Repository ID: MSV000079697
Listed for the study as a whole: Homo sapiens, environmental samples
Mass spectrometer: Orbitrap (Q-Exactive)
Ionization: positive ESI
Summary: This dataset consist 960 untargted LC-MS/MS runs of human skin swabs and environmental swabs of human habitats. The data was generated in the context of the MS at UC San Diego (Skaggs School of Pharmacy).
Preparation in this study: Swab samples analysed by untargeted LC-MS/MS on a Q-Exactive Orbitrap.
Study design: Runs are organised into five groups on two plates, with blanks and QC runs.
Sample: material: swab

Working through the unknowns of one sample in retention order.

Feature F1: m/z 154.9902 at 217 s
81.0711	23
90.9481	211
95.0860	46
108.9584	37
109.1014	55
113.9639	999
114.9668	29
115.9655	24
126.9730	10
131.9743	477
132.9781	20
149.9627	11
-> Reads as inorganic or metal-containing ion.

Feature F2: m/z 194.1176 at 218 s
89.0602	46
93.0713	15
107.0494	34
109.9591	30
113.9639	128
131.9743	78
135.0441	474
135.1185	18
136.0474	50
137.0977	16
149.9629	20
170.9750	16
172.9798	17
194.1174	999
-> Tentative composition C11H16NO2+.
Possible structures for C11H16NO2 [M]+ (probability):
- (4-carboxyphenyl)methyl-trimethylazanium, C[N+](C)(C)Cc1ccc(C(=O)O)cc1 (0.12)
- none of these (0.88)
Annotated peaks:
- 107.0494 C7H7O+ (loss of C4H9NO)
- 135.0441 C8H7O2+ (loss of C3H9N)
- 194.1174 precursor

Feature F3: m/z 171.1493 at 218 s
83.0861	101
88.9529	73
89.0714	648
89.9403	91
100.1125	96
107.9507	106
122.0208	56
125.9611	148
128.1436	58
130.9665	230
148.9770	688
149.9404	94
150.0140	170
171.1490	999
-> Tentative composition C9H19N2O+.

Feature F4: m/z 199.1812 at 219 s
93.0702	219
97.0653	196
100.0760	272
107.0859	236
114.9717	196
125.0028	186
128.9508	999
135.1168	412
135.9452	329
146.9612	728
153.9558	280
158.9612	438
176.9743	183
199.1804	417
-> Tentative composition C11H23N2O+. This spectrum alone may not be enough to confirm it. Much of the strong signal is not assigned to this ion.

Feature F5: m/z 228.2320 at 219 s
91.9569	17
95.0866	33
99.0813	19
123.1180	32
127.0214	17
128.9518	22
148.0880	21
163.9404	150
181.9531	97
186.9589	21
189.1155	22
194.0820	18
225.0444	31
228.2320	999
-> Ion formula C14H30NO+; adduct and structure open. A better scan would help confirm this.

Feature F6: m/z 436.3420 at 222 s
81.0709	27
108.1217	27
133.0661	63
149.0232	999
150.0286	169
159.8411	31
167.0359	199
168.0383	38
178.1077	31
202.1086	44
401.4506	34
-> Ion formula C26H46NO4+; adduct and structure open. Likely class: Benzene and substituted derivatives. A better scan would help confirm this.
Possible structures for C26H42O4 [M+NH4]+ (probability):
- Diisononyl phthalate, CC(C)CCCCCCOC(=O)c1ccccc1C(=O)OCCCCCCC(C)C (0.09)
- Dinonyl phthalate, CCCCCCCCCOC(=O)c1ccccc1C(=O)OCCCCCCCCC (0.03)
- Di(2,6-dimethyl-4-heptyl) phthalate, CC(C)CC(CC(C)C)OC(=O)c1ccccc1C(=O)OC(CC(C)C)CC(C)C (0.03)
- none of these (0.85)
Annotated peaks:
- 133.0661 C9H9O+
- 149.0232 C8H5O3+
- 202.1086 C9H16NO4+

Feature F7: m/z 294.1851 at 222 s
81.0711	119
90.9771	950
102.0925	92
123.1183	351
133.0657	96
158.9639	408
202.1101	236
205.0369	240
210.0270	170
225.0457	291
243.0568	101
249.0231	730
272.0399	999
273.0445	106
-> Tentative composition C20H24NO+. Another ion of the same compound would help confirm this. Much of the strong signal is not assigned to this ion.

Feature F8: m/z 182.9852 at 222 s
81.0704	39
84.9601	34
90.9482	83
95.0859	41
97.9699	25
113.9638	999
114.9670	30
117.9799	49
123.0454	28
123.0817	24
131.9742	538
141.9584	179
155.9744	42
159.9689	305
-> Reads as inorganic or metal-containing ion.

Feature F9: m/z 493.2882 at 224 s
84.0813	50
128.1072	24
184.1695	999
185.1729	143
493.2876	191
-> Tentative composition C24H42N2NaO7+. A better scan would help confirm this.
Annotated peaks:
- 84.0813 C5H10N+
- 184.1695 C11H22NO+
- 493.2876 precursor

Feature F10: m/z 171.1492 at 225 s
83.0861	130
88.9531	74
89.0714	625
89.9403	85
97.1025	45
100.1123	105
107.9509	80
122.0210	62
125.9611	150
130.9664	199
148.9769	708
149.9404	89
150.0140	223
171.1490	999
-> Tentative composition C9H19N2O+.

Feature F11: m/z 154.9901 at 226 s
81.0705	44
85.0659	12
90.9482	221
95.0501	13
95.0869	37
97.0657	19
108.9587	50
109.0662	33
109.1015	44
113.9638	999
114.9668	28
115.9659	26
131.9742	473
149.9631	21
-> Likely iron adduct ion: FeC4H7N2O+.

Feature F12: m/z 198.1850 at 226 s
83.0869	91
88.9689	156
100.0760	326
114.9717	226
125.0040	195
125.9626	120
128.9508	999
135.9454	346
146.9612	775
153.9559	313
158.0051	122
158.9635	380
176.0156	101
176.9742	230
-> Ion formula C12H24NO+; adduct and structure open. A better scan would help confirm this. Much of the strong signal is not assigned to this ion.

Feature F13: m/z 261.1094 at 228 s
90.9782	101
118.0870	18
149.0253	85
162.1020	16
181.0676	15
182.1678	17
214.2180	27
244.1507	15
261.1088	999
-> Tentative composition C13H18NaO4+. A better scan would help confirm this.

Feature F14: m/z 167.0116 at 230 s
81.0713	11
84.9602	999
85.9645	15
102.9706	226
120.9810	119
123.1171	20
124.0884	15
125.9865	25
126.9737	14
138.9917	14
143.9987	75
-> Reads as inorganic or metal-containing ion.

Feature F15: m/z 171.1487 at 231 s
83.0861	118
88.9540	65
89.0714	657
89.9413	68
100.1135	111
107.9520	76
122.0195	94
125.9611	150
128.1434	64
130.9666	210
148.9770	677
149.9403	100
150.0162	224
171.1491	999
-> Tentative composition C9H19N2O+.

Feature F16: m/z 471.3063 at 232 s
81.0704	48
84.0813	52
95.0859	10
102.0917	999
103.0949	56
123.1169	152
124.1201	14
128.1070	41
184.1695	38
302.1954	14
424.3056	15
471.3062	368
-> Tentative composition C24H43N2O7+.
Annotated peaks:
- 81.0704 C6H9+
- 84.0813 C5H10N+
- 102.0917 C5H12NO+
- 123.1169 C9H15+
- 128.1070 C7H14NO+
- 471.3062 precursor

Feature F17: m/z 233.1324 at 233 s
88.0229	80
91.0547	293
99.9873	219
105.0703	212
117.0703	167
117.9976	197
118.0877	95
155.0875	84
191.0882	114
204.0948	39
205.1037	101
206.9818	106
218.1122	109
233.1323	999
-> Ion formula C18H17+; adduct and structure open. A better scan would help confirm this.

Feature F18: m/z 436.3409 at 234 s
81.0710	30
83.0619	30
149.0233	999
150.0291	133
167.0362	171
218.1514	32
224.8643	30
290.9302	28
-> Ion C26H46NO4+, likely [M+NH4]+ of C26H42O4; structure open. Likely class: Benzene and substituted derivatives.
Possible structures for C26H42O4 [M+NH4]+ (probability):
- Dinonyl phthalate, CCCCCCCCCOC(=O)c1ccccc1C(=O)OCCCCCCCCC (0.10)
- dinonan-2-yl benzene-1,3-dicarboxylate, CCCCCCCC(C)OC(=O)c1cccc(C(=O)OC(C)CCCCCCC)c1 (0.03)
- Di(2,6-dimethyl-4-heptyl) phthalate, CC(C)CC(CC(C)C)OC(=O)c1ccccc1C(=O)OC(CC(C)C)CC(C)C (0.03)
- none of these (0.84)
Annotated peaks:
- 149.0233 C8H5O3+

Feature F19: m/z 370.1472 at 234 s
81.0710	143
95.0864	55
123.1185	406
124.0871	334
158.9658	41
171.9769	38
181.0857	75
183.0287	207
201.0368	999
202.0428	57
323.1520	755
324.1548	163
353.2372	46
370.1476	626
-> Fragments with one fitting formula: 124.0871 C6H10N3+, 95.0864 C7H11+. No formula scored well. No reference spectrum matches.

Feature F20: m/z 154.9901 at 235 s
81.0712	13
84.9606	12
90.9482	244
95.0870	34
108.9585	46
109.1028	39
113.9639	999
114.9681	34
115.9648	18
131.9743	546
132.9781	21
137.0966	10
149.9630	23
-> Reads as inorganic or metal-containing ion.

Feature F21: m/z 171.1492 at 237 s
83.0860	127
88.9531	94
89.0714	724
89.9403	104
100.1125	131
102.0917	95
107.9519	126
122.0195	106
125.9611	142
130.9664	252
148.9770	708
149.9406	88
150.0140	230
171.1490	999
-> Ion formula C9H19N2O+; adduct and structure open. A better scan would help confirm this.

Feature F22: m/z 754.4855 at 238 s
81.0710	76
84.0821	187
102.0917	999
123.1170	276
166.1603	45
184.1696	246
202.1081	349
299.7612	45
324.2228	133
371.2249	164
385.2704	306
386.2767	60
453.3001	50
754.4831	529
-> Fragments with one fitting formula: 123.1170 C9H15+, 102.0917 C5H12NO+. No formula scored well. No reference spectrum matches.

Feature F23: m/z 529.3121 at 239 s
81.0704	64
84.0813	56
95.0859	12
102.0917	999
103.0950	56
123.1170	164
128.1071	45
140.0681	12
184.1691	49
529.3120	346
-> Fragments with one fitting formula: 123.1170 C9H15+, 102.0917 C5H12NO+, 84.0813 C5H10N+, 81.0704 C6H9+. No formula scored well. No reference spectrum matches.

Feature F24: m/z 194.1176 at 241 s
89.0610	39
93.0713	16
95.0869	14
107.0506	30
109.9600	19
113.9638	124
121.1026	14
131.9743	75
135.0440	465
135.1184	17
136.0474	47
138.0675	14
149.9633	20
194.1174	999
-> Ion formula C11H16NO2+; adduct and structure open. A better scan would help confirm this.
Annotated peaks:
- 135.0440 C8H7O2+ (loss of C3H9N)
- 194.1174 precursor

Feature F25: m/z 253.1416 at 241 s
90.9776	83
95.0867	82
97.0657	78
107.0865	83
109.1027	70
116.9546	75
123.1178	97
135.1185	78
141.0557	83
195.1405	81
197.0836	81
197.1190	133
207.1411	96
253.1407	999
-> Ion formula C12H22NaO4+; adduct and structure open. Another ion of the same compound would help confirm this.

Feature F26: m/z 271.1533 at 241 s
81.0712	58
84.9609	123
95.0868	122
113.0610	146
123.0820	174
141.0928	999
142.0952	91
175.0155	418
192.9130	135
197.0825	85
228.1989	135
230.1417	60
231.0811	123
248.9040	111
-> Tentative composition C14H23O5+. A better scan would help confirm this. Much of the strong signal is not assigned to this ion.

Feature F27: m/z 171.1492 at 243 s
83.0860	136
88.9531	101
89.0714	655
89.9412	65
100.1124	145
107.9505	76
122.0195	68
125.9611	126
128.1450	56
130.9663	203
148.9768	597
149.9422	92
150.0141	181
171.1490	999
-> Ion formula C9H19N2O+; adduct and structure open. A better scan would help confirm this.

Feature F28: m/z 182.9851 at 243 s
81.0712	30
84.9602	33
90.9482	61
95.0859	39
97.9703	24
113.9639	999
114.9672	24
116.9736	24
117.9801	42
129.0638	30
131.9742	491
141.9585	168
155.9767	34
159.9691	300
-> Reads as inorganic or metal-containing ion.

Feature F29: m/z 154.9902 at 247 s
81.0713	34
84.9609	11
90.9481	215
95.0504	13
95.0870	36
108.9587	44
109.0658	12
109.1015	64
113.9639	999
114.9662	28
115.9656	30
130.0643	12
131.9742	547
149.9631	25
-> Likely iron adduct ion: FeC4H7N2O+.
